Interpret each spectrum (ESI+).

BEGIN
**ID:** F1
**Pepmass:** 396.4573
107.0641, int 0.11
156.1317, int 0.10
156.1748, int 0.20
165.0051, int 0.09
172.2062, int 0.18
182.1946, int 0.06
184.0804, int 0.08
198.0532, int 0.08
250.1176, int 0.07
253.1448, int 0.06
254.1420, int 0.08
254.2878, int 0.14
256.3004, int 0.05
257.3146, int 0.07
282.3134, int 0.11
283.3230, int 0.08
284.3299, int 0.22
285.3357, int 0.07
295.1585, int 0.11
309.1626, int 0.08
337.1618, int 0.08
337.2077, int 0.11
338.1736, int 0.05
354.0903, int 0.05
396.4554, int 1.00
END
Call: Likely formula C27H58N ([M]+, ion C27H58N+). RT 508 s.

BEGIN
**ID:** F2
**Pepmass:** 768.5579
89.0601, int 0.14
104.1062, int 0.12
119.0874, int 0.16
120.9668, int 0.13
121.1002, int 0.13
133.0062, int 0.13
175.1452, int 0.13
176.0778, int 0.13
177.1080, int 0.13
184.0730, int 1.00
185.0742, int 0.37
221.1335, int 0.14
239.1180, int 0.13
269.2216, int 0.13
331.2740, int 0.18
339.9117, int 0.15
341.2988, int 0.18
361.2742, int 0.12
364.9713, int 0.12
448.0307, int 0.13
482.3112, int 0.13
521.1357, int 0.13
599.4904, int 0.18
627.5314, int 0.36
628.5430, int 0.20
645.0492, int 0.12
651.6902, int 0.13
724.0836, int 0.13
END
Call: Low-mass fragments fit 104.1062 C5H14NO+, 89.0601 C4H9O2+. RT 436 s.

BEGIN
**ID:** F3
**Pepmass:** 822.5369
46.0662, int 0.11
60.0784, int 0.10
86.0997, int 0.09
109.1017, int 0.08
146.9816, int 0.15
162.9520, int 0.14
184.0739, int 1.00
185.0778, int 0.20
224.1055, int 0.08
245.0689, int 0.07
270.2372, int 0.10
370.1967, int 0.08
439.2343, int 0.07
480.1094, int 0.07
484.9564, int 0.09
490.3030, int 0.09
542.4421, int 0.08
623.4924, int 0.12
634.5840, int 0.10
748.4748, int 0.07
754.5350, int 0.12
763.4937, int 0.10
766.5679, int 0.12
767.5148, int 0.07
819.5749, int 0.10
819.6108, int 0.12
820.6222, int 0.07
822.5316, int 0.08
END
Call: Low-mass fragments fit 109.1017 C8H13+, 46.0662 C2H8N+. RT 540 s.

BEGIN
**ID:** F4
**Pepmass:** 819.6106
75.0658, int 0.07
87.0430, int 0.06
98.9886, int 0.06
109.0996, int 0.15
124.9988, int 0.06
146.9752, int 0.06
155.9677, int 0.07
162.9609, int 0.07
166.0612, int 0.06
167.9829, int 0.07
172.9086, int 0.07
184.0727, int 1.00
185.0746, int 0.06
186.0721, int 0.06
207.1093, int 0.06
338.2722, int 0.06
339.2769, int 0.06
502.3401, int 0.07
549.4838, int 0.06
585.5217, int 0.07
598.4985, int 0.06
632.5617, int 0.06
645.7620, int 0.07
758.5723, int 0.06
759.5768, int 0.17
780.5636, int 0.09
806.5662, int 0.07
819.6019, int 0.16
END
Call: Tentatively the lipid PC O-40:7 (C48H84NO7P, [M+H]+). What was isolated is the M+1 isotope of that ion. (p = 0.50). RT 526 s.

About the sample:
Source: Homo sapiens
Instrument: maXis
Run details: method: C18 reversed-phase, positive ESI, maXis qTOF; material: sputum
Study: Cross Sectional CF Sputum Samples
